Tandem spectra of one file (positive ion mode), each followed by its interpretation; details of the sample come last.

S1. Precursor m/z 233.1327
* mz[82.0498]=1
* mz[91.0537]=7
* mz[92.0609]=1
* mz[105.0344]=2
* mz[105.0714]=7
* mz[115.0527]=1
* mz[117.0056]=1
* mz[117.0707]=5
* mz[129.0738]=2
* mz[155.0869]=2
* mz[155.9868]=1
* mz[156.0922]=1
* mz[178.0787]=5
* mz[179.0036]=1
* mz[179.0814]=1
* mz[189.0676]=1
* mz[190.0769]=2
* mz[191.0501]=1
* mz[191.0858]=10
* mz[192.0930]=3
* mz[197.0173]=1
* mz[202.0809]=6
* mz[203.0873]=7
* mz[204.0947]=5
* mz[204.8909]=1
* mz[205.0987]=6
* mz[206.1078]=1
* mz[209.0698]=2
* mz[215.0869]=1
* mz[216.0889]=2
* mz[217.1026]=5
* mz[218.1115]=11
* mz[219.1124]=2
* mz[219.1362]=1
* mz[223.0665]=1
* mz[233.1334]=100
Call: Composition C18H17+; not identified further. This scan alone may not settle the call. Observed at 3.9 min.

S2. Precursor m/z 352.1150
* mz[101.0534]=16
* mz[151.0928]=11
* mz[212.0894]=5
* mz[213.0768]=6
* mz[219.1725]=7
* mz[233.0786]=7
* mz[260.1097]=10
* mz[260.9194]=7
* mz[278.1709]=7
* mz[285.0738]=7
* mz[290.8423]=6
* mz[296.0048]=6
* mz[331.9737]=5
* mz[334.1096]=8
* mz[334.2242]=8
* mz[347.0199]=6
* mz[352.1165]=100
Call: Tentative composition C18H19NNaO5+. Another ion of the same compound would help confirm this. Observed at 3.9 min.

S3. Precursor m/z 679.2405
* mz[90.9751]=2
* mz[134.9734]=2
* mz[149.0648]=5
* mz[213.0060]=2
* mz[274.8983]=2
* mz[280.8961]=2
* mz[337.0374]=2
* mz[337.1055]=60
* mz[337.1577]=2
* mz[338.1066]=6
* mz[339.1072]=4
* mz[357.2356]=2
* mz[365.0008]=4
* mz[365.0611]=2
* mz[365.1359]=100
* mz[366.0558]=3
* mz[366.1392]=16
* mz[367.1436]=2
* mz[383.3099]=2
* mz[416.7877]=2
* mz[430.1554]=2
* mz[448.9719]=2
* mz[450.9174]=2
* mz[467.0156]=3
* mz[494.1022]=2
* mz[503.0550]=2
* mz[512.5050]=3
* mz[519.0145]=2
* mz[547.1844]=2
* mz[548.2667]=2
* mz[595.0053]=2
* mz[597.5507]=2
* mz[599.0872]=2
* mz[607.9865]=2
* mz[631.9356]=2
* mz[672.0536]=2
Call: Tentative composition C35H35N8O5S+. This scan alone may not settle the call. Observed at 4.0 min.
Possible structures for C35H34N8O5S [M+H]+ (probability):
  [C-]#[N+]C(=Cc1cc2c(s1)-c1ccc(N(C)CCOC(=O)NCc3ccc(COc4nc(N)nc5nc[nH]c45)cc3)cc1C2(C)C)C(=O)OC, p=0.09
  COC(=O)C(C#N)=Cc1cc2c(s1)-c1ccc(N(C)CCOC(=O)NCc3ccc(COc4nc(N)nc5nc[nH]c45)cc3)cc1C2(C)C, p=0.04
  something else, p=0.87

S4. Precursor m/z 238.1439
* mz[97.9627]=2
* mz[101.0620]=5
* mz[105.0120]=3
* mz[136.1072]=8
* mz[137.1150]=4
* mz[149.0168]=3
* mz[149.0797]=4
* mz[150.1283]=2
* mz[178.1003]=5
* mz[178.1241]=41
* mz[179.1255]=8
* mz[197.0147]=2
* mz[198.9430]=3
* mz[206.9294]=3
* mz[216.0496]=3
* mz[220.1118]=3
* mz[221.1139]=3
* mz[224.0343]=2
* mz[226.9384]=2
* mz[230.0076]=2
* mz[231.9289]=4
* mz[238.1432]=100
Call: Tentative composition C13H20NO3+. This scan alone may not settle the call. Observed at 4.2 min.

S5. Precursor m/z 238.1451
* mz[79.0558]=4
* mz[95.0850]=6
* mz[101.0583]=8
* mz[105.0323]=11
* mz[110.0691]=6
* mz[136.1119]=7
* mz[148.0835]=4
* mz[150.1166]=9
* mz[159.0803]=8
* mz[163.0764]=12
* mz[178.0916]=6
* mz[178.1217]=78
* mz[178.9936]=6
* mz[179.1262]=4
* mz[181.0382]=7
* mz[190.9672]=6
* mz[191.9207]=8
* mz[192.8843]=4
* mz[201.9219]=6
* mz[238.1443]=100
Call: Tentative composition C13H20NO3+. This scan alone may not settle the call. Observed at 4.3 min.
Peak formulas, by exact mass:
  m/z 95.0850 C7H11+
  m/z 136.1119 C9H14N+
  m/z 159.0803 C11H11O+ (C2H9NO2 lost)
  m/z 178.1217 C11H16NO+ (C2H4O2 lost)
  m/z 238.1443 precursor

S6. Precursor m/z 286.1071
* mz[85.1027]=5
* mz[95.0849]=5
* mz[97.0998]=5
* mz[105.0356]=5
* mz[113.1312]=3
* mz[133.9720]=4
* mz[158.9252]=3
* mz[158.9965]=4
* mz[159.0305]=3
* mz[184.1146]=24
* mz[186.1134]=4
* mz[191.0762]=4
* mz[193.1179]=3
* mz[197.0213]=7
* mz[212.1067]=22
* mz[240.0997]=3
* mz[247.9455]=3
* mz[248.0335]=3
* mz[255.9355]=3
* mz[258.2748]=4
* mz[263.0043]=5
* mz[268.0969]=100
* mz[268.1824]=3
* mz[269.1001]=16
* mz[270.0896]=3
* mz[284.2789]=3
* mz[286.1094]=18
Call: Mass differences fit H2O to 268.0969, C2H2O3 to 212.1067. Formula candidates: C16H16NO4+ (33% of fragment height). If right, neutral C16H15NO4, [M+H]+. Under C16H16NO4+: assigned ions: 268.0969 C16H14NO3+, 212.1067 C14H14NO+, 95.0849 C7H11+. Observed at 4.4 min.

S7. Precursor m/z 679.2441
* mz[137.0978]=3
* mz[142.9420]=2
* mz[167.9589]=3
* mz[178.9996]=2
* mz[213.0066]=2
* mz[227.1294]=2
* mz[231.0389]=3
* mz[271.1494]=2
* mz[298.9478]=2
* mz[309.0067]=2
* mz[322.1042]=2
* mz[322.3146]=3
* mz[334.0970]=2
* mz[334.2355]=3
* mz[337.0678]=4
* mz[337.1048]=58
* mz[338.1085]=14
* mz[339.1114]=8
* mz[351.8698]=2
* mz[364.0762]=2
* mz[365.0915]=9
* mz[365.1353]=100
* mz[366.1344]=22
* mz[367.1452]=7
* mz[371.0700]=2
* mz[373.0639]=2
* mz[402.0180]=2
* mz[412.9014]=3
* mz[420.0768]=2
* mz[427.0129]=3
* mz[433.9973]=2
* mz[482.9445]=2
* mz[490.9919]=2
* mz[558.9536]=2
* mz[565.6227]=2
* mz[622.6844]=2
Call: Tentative composition C35H35N8O5S+. This scan alone may not settle the call. Observed at 4.4 min.
Possible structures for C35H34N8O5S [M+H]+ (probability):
  [C-]#[N+]C(=Cc1cc2c(s1)-c1ccc(N(C)CCOC(=O)NCc3ccc(COc4nc(N)nc5nc[nH]c45)cc3)cc1C2(C)C)C(=O)OC, p=0.19
  COC(=O)C(C#N)=Cc1cc2c(s1)-c1ccc(N(C)CCOC(=O)NCc3ccc(COc4nc(N)nc5nc[nH]c45)cc3)cc1C2(C)C, p=0.10
  something else, p=0.71

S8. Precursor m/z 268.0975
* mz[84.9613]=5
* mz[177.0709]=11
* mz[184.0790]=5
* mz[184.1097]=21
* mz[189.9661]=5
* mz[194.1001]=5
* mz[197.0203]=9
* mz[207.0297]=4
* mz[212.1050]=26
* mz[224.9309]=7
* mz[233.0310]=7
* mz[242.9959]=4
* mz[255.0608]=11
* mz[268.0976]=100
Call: Tentative composition C16H14NO3+. This scan alone may not settle the call. Observed at 4.5 min.

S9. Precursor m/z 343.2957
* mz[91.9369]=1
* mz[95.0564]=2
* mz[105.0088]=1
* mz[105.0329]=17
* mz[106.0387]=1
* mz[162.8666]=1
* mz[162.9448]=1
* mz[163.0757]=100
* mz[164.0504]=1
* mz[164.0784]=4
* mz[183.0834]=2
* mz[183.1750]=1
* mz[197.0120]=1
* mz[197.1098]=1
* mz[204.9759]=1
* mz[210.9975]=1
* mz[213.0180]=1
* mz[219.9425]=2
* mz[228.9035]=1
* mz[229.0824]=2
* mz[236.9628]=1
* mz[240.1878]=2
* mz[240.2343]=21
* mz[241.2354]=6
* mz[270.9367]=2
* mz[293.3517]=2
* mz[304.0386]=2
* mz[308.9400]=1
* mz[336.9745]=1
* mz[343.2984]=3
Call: Tentative composition C19H39N2O3+. This scan alone may not settle the call. Observed at 4.5 min.
Peak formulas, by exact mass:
  m/z 105.0329 C7H5O+
  m/z 163.0757 C10H11O2+
  m/z 343.2984 precursor

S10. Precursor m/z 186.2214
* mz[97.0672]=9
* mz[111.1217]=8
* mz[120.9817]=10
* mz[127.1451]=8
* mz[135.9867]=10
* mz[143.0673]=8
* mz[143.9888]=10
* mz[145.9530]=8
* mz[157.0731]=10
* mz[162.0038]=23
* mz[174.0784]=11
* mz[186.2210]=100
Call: Tentative composition C12H28N+. Observed at 4.6 min.

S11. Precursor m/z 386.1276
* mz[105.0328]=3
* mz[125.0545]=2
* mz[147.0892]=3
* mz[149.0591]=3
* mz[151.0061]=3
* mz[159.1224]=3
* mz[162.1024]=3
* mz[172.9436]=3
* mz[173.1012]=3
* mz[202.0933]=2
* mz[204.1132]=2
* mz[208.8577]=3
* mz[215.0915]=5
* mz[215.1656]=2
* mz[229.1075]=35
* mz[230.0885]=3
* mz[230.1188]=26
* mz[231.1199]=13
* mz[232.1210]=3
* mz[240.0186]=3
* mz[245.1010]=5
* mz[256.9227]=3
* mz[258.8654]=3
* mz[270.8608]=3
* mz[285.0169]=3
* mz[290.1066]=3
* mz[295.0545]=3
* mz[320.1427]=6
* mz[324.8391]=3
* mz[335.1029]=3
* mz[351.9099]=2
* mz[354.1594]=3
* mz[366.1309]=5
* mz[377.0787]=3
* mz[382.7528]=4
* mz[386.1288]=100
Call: C18H20N5O3S+; most likely C18H19N5O3S as [M+H]+. No structure assigned. Observed at 4.6 min.
Possible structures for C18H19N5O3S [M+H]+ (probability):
  COc1ccc(C)c(Nc2nccnc2NS(=O)(=O)c2cccc(N)c2)c1, p=0.14
  something else, p=0.86
Peak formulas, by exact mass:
  m/z 105.0328 C7H5O+
  m/z 149.0591 C9H9O2+
  m/z 151.0061 C5H3N4S+
  m/z 162.1024 C9H12N3+
  m/z 202.0933 C6H12N5O3+
  m/z 204.1132 C11H14N3O+
  m/z 215.0915 C11H11N4O+
  m/z 229.1075 C12H13N4O+
  m/z 231.1199 C15H19S+
  m/z 240.0186 C7H6N5O3S+
  m/z 290.1066 C13H16N5OS+ (C5H4O2 lost)
  m/z 295.0545 C16H11N2O2S+ (C2H9N3O lost)
  m/z 386.1288 precursor

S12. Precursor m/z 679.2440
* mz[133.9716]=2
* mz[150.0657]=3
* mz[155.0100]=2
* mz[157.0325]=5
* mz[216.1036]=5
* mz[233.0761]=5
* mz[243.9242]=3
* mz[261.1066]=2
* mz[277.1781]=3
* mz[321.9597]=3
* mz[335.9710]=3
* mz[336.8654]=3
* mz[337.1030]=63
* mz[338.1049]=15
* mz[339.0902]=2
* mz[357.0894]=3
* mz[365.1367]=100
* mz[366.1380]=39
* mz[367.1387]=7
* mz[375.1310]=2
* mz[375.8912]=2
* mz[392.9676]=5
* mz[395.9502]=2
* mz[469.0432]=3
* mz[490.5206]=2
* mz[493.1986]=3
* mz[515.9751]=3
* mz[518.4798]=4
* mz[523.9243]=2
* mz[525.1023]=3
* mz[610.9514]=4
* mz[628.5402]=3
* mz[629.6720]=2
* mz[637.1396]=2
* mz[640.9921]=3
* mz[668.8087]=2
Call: Tentative composition C35H35N8O5S+. This scan alone may not settle the call. Observed at 4.7 min.
Possible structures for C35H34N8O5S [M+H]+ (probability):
  [C-]#[N+]C(=Cc1cc2c(s1)-c1ccc(N(C)CCOC(=O)NCc3ccc(COc4nc(N)nc5nc[nH]c45)cc3)cc1C2(C)C)C(=O)OC, p=0.16
  COC(=O)C(C#N)=Cc1cc2c(s1)-c1ccc(N(C)CCOC(=O)NCc3ccc(COc4nc(N)nc5nc[nH]c45)cc3)cc1C2(C)C, p=0.08
  something else, p=0.76
Peak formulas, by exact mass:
  m/z 157.0325 C7H9O2S+

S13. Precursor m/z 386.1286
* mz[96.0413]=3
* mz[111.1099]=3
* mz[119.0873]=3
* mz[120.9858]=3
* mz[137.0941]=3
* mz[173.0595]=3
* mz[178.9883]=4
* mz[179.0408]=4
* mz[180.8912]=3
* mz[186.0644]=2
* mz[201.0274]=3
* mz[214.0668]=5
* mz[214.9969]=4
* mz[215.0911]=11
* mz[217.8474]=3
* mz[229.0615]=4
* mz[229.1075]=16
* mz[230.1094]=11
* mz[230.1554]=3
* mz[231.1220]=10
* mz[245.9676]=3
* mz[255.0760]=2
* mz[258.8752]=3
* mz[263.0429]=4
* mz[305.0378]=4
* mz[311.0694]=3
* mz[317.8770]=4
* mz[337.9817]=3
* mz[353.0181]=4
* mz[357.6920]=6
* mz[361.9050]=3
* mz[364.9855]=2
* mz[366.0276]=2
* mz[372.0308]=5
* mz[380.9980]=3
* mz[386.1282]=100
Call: Composition C18H20N5O3S+; not identified further. This scan alone may not settle the call. Observed at 4.7 min.

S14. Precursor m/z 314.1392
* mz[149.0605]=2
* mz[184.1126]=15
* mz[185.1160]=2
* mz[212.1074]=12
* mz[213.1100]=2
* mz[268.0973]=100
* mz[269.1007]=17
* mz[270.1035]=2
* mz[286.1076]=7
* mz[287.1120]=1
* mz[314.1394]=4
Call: Likely Coumarin 314, CCOC(=O)c1cc2cc3c4c(c2oc1=O)CCCN4CCC3 (C18H19NO4, [M+H]+). Observed at 4.8 min.
Possible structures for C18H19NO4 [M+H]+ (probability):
  Coumarin 314, CCOC(=O)c1cc2cc3c4c(c2oc1=O)CCCN4CCC3, p=0.89
  something else, p=0.11
Peak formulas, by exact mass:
  m/z 184.1126 C13H14N+
  m/z 212.1074 C14H14NO+
  m/z 268.0973 C16H14NO3+ (C2H6O lost)
  m/z 286.1076 C16H16NO4+ (C2H4 lost)
  m/z 314.1394 precursor

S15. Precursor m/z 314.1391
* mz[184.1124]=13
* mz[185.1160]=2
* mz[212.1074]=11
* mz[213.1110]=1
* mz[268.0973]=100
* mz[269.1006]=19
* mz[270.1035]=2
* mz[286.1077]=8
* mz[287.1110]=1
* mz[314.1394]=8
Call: Likely Coumarin 314, CCOC(=O)c1cc2cc3c4c(c2oc1=O)CCCN4CCC3 (C18H19NO4, [M+H]+). Observed at 4.8 min.
Possible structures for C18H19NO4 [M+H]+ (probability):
  Coumarin 314, CCOC(=O)c1cc2cc3c4c(c2oc1=O)CCCN4CCC3, p=0.89
  something else, p=0.11
Peak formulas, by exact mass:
  m/z 184.1124 C13H14N+
  m/z 212.1074 C14H14NO+
  m/z 268.0973 C16H14NO3+ (C2H6O lost)
  m/z 286.1077 C16H16NO4+ (C2H4 lost)
  m/z 314.1394 precursor

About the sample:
MS platform: maXis
Sample: run type: pooled QC
Dataset: Danone fermentation study
Tags: fecal, fermentation, fermented foods
MassIVE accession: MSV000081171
